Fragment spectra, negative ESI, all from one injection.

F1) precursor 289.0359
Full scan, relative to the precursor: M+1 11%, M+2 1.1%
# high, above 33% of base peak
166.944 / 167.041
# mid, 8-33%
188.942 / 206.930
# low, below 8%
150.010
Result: Reads as inorganic or metal-containing ion. Retention 368 s. Energy setting: 30.

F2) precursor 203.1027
# high, above 33% of base peak
59.014 [C2H3O2-]
# mid, 8-33%
72.045 [C3H6NO-] / 86.061 [C4H8NO-] / 119.015 / 139.094
# low, below 8%
41.998 / 58.031
Result: Best ion formula, uncertain: C8H15N2O4-. The spectrum may be mixed. Retention 369 s. Energy setting: 30.

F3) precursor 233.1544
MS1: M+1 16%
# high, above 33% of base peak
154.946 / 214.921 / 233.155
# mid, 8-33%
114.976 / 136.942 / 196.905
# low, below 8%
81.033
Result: Reads as inorganic or metal-containing ion. This scan alone may not settle the call. Retention 371 s. Energy setting: 30.

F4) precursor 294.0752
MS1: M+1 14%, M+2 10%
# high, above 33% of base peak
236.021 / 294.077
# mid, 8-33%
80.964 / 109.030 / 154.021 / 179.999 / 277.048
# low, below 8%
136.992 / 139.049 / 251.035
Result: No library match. Formula candidates: C9H16N3O6S- (100% of fragment height). If right, neutral C9H17N3O6S, [M-H]-. Under C9H16N3O6S-: fragment formulas: 277.048 C9H13N2O6S-, 251.035 C7H11N2O6S-, 236.021 C7H10NO6S-, 136.992 C3H5O4S-, 109.030 C6H5O2-, 80.964 HO3S-. Precursor loses NH3 to 277.048. Retention 371 s. Energy setting: 30.

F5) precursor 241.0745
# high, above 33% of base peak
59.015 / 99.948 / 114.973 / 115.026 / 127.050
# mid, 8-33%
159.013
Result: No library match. Formula candidates: C9H13N4O2S- (84% of fragment height). If right, neutral C9H14N4O2S, [M-H]-. Under C9H13N4O2S-: fragments: 127.050 C5H7N2O2-, 59.015 C2H3O2-. The spectrum may be mixed. Retention 371 s. Energy setting: 30.

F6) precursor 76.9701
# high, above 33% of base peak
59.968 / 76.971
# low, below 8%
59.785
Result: Ion formula CHO2S-; adduct and structure open. Another ion of the same compound would help confirm this. Retention 372 s. Energy setting: 30.

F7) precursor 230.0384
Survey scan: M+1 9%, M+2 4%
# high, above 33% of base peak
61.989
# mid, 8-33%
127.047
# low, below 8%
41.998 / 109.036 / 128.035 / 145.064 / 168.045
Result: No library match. Formula candidates: C7H8N3O6- (64% of fragment height). Retention 372 s. Energy setting: 30.

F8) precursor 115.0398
# high, above 33% of base peak
41.005 [C2HO- loss of C3H6O2] / 59.015 [C2H3O2- loss of C3H4O]
Result: Best ion formula, uncertain: C5H7O3-. Another ion of the same compound would help confirm this. The spectrum may be mixed. Retention 372 s. Energy setting: 30.

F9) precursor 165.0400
# high, above 33% of base peak
59.015 [C2H3O2-] / 121.028
# mid, 8-33%
77.037
Result: Ion formula C5H9O6-; adduct and structure open. Retention 373 s. Energy setting: 30.
Structure candidates, most likely first: Xylonic acid, O=C(O)C(O)C(O)C(O)CO as [M-H]- 8%; Xylan,Birch, OC1OC(O)C(O)C(O)C1O as [M-H]- 5%; Glycolaldehyde dimer, OC1COC(O)CO1 as [M+HCOO]- 3%; other 84%

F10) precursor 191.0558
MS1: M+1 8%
# high, above 33% of base peak
44.998 [CHO2-] / 87.009 [C3H3O3-]
# mid, 8-33%
59.015 [C2H3O2-]
Result: C7H11O6-; most likely C7H12O6 as [M-H]-. No structure assigned. Retention 373 s. Energy setting: 30.

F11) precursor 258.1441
# high, above 33% of base peak
172.149
# mid, 8-33%
113.035 [C4H5N2O2-] / 145.096 [C6H13N2O2-] / 155.121
Result: Best ion formula, uncertain: C11H20N3O4-. This scan alone may not settle the call. Retention 374 s. Energy setting: 30.
Structure candidates for C11H21N3O4 [M-H]-, most likely first: CC(=O)NC(C)C(=O)NC(CCCCN)C(=O)O (in silico) 8%; Hydroxyprolyl-Lysine, NCCCCC(NC(=O)C1CC(O)CN1)C(=O)O 3%; other 89%

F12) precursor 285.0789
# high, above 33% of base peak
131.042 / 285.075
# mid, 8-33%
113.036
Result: Best ion formula, uncertain: C10H13N4O6-. This scan alone may not settle the call. Some main peaks are unassigned, so the spectrum may be mixed. Retention 375 s. Energy setting: 30.

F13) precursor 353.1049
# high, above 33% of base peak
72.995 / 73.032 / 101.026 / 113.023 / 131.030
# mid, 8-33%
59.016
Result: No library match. Formula candidates: C17H19ClFN2O3- (100% of fragment height). Retention 375 s. Energy setting: 30.

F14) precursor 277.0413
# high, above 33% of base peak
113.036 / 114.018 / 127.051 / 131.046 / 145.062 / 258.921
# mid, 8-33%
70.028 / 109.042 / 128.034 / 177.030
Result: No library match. No confident formula. Low-mass fragments fit 114.018 C4H4NO3-, 70.028 C3H4NO-. The spectrum may be mixed. Retention 376 s. Energy setting: 30.

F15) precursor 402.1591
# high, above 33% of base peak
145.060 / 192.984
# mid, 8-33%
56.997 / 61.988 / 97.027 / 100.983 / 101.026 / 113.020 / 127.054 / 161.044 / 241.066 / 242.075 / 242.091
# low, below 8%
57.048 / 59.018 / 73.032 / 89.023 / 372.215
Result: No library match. No confident formula. Low-mass fragments fit 89.023 C3H5O3-, 56.997 C2HO2-. Retention 378 s. Energy setting: 30.

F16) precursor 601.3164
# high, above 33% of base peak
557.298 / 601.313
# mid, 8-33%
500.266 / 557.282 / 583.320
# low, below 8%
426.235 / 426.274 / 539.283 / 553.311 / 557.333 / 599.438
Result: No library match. No confident formula. Precursor loses CO2 to 557.333, CH4S to 553.311. Retention 378 s. Energy setting: 30.

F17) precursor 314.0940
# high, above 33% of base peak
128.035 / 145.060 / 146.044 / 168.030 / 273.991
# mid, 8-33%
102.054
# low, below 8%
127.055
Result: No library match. Formula candidates: C12H16N3O7- (85% of fragment height). Low-mass fragments fit 145.060 C5H9N2O3-, 102.054 C4H8NO2-. Retention 380 s. Energy setting: 30.

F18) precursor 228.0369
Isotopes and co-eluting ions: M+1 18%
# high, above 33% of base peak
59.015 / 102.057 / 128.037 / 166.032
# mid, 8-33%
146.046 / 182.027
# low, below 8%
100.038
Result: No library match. No confident formula. Low-mass fragments fit 102.057 C4H8NO2-, 59.015 C2H3O2-. Retention 381 s. Energy setting: 30.

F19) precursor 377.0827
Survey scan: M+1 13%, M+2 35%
# high, above 33% of base peak
61.991 / 101.025 [C4H5O3-] / 221.062
Result: Best ion formula, uncertain: C12H22ClO11-. Retention 381 s. Energy setting: 30.

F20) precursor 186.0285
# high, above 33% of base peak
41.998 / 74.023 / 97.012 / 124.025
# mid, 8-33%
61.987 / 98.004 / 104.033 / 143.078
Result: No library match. No confident formula. Low-mass fragments fit 104.033 C3H6NO3-, 74.023 C2H4NO2-. Retention 382 s. Energy setting: 30.

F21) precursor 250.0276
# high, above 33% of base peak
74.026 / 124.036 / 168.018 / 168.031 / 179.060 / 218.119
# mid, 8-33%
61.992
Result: Likely salt cluster ion: C7H10NO6Na2-. This scan alone may not settle the call. The spectrum may be mixed. Retention 382 s. Energy setting: 30.

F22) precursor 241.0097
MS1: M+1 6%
# high, above 33% of base peak
78.959 [O3P-]
# mid, 8-33%
96.969 [H2O4P-] / 241.013 [C6H10O8P- precursor]
# low, below 8%
59.017 / 127.051 / 145.057
Result: C6H10O8P-; most likely C6H11O8P as [M-H]-. No structure assigned. Retention 383 s. Energy setting: 30.

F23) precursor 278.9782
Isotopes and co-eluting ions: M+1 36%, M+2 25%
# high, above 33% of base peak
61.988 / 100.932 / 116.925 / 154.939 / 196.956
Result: Reads as inorganic or metal-containing ion. Retention 383 s. Energy setting: 30.

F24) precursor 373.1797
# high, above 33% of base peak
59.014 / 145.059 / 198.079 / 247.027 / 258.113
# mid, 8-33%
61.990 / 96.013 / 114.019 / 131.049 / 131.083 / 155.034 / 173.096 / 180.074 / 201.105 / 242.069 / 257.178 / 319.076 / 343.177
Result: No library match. No confident formula. Low-mass fragments fit 114.019 C4H4NO3-, 59.014 C2H3O2-. The spectrum may be mixed. Retention 383 s. Energy setting: 30.

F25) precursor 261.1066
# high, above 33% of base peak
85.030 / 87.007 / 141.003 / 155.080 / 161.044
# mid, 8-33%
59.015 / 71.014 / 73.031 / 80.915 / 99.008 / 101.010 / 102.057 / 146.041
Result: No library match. No confident formula. Low-mass fragments fit 102.057 C4H8NO2-, 87.007 C3H3O3-, 73.031 C3H5O2-, 71.014 C3H3O2-, 59.015 C2H3O2-. The spectrum may be mixed. Retention 384 s. Energy setting: 30.

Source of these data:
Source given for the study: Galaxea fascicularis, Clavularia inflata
Mass spectrometer: ABI Sciex 6600 TripleTOF
Time: 72 h
Method: HILIC, negative mode
Treatment: control (27 °C)
Material: whole coral holobiont
Sample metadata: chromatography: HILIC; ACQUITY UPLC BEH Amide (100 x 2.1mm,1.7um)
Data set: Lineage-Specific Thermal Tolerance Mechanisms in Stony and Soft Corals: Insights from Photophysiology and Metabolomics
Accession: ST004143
